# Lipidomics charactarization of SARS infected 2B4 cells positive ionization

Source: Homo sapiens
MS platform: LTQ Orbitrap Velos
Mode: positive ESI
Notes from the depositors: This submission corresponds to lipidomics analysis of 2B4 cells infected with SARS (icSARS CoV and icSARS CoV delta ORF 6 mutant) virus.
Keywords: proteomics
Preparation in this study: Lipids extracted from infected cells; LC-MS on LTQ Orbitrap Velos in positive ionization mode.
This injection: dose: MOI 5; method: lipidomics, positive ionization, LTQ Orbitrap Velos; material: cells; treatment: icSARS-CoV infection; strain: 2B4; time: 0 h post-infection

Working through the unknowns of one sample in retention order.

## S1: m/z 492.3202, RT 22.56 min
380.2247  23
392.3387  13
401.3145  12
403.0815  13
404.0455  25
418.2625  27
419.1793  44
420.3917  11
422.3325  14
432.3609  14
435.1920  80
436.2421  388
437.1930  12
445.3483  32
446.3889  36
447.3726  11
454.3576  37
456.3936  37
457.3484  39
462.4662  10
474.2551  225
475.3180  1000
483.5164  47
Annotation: Ion formula probably C28H47NO4P+. Another ion of the same compound would help confirm this.
Peak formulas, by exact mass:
  m/z 475.3180 C28H46NO3P+•

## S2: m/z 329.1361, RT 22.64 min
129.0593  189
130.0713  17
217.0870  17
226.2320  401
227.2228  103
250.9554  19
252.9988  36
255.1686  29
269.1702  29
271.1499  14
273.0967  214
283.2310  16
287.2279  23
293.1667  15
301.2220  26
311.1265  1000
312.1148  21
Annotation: Ion formula probably C19H21O5+.
Peak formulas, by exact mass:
  m/z 311.1265 C19H19O4+ loss of H2O

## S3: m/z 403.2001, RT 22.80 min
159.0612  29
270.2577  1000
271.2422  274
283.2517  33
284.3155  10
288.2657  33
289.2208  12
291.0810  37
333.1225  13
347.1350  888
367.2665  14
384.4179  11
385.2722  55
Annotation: Ion formula probably C23H32O4P+. A better scan would help confirm this. Some main peaks are unassigned, so the spectrum may be mixed.

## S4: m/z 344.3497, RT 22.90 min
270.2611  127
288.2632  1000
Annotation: Ion formula probably C21H46NO2+. A better scan would help confirm this. Some main peaks are unassigned, so the spectrum may be mixed.

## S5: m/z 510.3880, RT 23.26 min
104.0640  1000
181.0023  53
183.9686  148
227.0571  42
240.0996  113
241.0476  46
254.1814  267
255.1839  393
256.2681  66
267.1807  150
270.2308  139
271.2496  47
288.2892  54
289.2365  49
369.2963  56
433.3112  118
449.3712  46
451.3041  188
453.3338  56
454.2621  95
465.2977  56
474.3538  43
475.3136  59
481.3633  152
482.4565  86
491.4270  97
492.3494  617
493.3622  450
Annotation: Ion formula probably C26H57NO6P+. A better scan would help confirm this.

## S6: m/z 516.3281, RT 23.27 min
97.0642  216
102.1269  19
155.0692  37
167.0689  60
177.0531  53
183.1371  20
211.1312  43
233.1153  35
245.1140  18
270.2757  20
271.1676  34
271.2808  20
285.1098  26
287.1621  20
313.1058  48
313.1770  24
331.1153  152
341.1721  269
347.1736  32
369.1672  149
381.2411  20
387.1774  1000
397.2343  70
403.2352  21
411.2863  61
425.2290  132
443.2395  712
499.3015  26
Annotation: Likely formula C30H42O6 ([M+NH4]+, ion C30H46NO6+).
Peak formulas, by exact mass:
  m/z 97.0642 C6H9O+
  m/z 167.0689 C9H11O3+
  m/z 177.0531 C10H9O3+
  m/z 211.1312 C12H19O3+
  m/z 331.1153 C18H19O6+
  m/z 341.1721 C21H25O4+
  m/z 387.1774 C22H27O6+
  m/z 397.2343 C25H33O4+
  m/z 411.2863 C27H39O3+
  m/z 443.2395 C26H35O6+ loss of C4H11N

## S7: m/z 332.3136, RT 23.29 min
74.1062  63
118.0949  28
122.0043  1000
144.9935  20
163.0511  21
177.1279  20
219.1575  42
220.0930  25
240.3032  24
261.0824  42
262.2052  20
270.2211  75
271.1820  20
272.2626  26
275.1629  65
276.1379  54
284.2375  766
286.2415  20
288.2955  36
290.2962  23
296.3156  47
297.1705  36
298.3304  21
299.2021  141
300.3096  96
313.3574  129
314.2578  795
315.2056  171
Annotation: Ion formula probably C19H42NO3+. A better scan would help confirm this.

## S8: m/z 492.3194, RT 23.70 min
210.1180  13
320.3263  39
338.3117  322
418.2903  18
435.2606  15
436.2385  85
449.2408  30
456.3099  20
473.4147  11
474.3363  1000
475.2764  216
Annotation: Ion formula probably C28H47NO4P+. Another ion of the same compound would help confirm this. Some main peaks are unassigned, so the spectrum may be mixed.

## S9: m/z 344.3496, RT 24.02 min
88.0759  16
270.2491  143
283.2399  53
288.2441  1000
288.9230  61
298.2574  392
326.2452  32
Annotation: Ion formula probably C21H46NO2+. A better scan would help confirm this. Some main peaks are unassigned, so the spectrum may be mixed.

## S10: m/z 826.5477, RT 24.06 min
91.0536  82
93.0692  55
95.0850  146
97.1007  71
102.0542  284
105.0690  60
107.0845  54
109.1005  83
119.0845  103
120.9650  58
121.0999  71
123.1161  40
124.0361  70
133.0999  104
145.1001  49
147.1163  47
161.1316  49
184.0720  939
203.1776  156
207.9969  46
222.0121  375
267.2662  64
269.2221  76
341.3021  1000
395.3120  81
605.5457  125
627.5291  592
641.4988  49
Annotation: Low-mass fragments fit 133.0999 C10H13+, 121.0999 C9H13+, 119.0845 C9H11+, 109.1005 C8H13+, 107.0845 C8H11+, 105.0690 C8H9+, 102.0542 C4H8NO2+, 97.1007 C7H13+, 95.0850 C7H11+, 93.0692 C7H9+, 91.0536 C7H7+. Formula: undetermined. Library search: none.

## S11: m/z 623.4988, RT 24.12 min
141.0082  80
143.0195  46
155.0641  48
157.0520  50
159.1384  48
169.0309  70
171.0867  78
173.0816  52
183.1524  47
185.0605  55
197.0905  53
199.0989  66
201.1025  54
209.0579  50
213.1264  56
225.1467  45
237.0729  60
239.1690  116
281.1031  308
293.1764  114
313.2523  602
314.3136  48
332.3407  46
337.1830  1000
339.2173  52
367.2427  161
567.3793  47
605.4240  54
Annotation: The ion is C41H67O4+. A better scan would help confirm this.

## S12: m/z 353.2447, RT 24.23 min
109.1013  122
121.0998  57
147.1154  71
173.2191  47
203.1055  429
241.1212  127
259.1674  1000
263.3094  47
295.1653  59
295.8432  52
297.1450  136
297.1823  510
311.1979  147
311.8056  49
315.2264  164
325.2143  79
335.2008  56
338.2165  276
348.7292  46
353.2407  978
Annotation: Losses from the precursor: C3H6 to 311.1979, C4H8 to 297.1823. Candidate ion formulas, none certain: C24H33O2+ (score 0.77, explains 60%). If C24H33O2+: fragments: 325.2143 C22H29O2+, 311.1979 C21H27O2+, 297.1823 C20H25O2+, 259.1674 C17H23O2+, 241.1212 C16H17O2+, 203.1055 C13H15O2+, 147.1154 C11H15+, 121.0998 C9H13+, 109.1013 C8H13+. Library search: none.

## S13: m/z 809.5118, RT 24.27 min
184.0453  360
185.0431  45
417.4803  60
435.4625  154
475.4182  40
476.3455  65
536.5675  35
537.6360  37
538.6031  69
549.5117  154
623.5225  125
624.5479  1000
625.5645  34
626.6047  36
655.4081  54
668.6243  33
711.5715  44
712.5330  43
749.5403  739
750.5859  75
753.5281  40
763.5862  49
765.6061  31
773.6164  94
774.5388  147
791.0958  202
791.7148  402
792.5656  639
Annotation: Ion formula probably C41H78O13P+. A better scan would help confirm this.

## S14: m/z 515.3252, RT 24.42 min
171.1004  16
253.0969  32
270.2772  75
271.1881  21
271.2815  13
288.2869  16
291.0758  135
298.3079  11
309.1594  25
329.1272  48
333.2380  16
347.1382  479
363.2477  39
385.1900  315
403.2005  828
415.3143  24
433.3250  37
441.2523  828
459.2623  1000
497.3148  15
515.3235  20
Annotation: Ion formula probably C31H48O4P+.
Peak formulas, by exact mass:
  m/z 291.0758 C15H16O4P+
  m/z 329.1272 C19H22O3P+
  m/z 347.1382 C19H24O4P+
  m/z 385.1900 C23H30O3P+
  m/z 403.2005 C23H32O4P+
  m/z 441.2523 C27H38O3P+ loss of C4H10O
  m/z 459.2623 C27H40O4P+ loss of C4H8
  m/z 515.3235 precursor

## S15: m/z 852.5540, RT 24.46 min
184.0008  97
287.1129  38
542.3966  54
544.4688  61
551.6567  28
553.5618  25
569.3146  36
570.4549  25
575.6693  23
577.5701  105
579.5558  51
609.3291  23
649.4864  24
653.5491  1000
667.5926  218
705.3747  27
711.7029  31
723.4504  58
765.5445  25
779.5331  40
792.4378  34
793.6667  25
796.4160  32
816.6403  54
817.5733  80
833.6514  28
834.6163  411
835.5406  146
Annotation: Ion formula probably C43H83NO13P+. A better scan would help confirm this.
Peak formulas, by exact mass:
  m/z 544.4688 C35H62NO3+
  m/z 577.5701 C42H73+

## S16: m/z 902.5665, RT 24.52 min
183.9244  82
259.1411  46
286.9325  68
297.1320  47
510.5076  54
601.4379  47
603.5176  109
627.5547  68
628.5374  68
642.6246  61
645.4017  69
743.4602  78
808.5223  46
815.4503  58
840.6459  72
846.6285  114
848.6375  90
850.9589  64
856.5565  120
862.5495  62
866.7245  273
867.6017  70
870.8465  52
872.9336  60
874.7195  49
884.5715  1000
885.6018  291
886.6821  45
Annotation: Ion formula probably C47H85NO13P+. Another ion of the same compound would help confirm this.

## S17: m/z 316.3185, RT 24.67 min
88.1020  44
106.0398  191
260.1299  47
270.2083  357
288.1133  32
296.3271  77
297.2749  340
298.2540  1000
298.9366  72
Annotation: Ion formula probably C19H42NO2+. A better scan would help confirm this.

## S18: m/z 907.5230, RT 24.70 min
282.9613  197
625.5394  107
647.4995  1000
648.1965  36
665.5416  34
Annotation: Likely formula C47H81O13P ([M+Na]+, ion C47H81NaO13P+). A better scan would help confirm this.

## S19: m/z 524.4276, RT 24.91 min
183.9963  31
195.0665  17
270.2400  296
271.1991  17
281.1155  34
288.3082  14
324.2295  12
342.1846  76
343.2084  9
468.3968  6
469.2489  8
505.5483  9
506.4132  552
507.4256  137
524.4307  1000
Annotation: Ion formula probably C31H58NO5+. A better scan would help confirm this.
